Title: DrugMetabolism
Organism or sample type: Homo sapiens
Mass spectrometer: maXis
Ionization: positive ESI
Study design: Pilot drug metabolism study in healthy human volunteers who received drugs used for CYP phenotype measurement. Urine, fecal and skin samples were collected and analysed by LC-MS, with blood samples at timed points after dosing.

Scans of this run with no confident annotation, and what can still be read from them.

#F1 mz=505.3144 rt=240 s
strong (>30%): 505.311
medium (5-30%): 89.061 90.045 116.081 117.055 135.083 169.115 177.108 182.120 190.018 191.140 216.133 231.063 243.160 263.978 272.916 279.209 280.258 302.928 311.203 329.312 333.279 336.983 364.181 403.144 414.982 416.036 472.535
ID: Low-mass fragments fit 89.061 C4H9O2+. No formula scored well. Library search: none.

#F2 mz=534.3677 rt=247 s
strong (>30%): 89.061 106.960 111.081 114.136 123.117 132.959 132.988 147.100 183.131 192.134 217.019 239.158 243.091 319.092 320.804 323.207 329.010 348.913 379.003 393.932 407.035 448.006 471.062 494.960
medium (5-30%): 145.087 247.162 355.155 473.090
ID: Low-mass fragments fit 123.117 C9H15+, 111.081 C7H11O+, 89.061 C4H9O2+. No formula scored well. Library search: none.

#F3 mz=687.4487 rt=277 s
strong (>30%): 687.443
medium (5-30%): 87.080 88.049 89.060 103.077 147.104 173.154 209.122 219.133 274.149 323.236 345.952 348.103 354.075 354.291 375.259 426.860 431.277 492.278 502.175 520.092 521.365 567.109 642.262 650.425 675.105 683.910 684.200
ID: Low-mass fragments fit 173.154 C10H21O2+, 89.060 C4H9O2+. No formula scored well. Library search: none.

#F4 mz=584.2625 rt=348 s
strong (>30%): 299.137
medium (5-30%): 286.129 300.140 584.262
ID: Tentative formulas, best first: C35H38NO7+, score 0.11. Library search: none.

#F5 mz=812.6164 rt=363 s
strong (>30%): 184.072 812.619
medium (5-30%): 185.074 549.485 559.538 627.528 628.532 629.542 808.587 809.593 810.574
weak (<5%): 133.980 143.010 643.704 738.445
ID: Ion C46H87NO8P+, likely [M+H]+ of C46H86NO8P; structure open.
Peak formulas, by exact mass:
  812.619 = C46H87NO8P+ (precursor)
  627.528 = C41H71O4+ loss of C5H16NO4P
  549.485 = C35H65O4+
  184.072 = C5H15NO4P+
  143.010 = C2H8O5P+

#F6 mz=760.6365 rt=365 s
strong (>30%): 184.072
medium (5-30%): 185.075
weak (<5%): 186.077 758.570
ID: Likely the lipid SM 38:1;O2 (C43H87N2O6P, [M+H]+). The selected precursor is its M+1 isotope peak.
